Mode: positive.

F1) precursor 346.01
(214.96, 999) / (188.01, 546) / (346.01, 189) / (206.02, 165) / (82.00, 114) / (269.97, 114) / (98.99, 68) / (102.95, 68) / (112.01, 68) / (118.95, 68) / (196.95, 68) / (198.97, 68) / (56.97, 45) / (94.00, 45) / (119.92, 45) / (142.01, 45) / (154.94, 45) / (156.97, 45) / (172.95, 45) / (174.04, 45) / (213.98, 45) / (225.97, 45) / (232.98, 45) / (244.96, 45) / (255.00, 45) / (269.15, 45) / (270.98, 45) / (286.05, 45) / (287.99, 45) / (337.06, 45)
Reads as inorganic or metal-containing ion. Confidence 0.80. Retention 4.4 min.

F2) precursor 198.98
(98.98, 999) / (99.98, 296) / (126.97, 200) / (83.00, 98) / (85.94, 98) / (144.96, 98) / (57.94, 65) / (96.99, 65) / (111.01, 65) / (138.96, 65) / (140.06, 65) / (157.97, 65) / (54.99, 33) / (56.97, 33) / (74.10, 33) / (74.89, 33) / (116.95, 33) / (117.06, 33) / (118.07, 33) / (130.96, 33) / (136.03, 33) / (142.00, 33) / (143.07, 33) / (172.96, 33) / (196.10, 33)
Reads as inorganic or metal-containing ion. A better scan would help confirm this. Confidence 0.78. Retention 4.4 min.

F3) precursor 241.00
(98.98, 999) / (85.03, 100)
Reads as inorganic or metal-containing ion. A better scan would help confirm this. Confidence 0.78. Retention 4.4 min.

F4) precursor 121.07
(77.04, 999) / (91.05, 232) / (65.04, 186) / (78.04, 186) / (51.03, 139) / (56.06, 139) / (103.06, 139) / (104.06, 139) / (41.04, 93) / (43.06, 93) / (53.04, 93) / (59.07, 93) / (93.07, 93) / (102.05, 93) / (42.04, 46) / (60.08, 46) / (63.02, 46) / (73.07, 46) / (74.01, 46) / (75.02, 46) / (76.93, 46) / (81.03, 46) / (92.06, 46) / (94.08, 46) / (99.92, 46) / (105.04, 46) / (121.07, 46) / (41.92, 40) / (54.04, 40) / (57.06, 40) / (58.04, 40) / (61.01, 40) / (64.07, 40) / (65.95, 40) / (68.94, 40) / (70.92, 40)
Tentative composition C5H13OS+. Confidence 0.54. Retention 4.6 min.

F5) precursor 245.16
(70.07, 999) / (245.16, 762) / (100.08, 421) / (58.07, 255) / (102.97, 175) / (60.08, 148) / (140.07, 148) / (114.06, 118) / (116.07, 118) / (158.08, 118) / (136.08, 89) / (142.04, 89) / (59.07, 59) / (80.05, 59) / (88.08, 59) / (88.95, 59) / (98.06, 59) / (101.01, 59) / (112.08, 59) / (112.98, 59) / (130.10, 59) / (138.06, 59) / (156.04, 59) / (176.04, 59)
Tentative composition C10H21N4O3+. The call may need more than this one scan. Confidence 0.65. Retention 4.7 min.
Candidates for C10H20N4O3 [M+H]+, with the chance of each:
- CN=C(NC)NCCCC(NC(C)=O)C(=O)O (in silico), p=0.14
- not listed, p=0.86

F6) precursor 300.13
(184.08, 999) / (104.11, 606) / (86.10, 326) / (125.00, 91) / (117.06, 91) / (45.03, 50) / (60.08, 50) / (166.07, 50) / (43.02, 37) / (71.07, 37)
Tentative composition C9H23N3O6P+. Confidence 0.53. Retention 4.9 min.
Candidates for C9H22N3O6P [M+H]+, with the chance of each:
- C[N+](C)(C)CCOP(=O)([O-])OCC(CO)OC(=N)N (in silico), p=0.18
- not listed, p=0.82

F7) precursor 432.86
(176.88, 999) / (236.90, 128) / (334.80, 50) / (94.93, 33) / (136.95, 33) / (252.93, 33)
Reads as inorganic or metal-containing ion. Confidence 0.80. Retention 5.0 min.

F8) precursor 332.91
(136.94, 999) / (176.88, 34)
Reads as inorganic or metal-containing ion. A better scan would help confirm this. Confidence 0.78. Retention 5.0 min.

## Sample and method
Organism or sample type: Homo sapiens
Acquired on: ABI Sciex 6600 TripleTOF
Study design: Untargeted metabolomics of MCF-7 breast cancer cells comparing control cells with YEATS4 knockdown cells. The study tests how this histone crotonylation reader affects fatty acid metabolism. Pooled QC samples were also run.
This injection: genotype: YEATS4 knockdown; strain: MCF-7; material: breast cancer cells; chromatography: Reversed phase; ACQUITY UPLC BEH Amide (100 x 2.1mm,1.7um)
Data set: Untargeted metabolomic profile in control and YEATS4 knockdown MCF-7 cells
Repository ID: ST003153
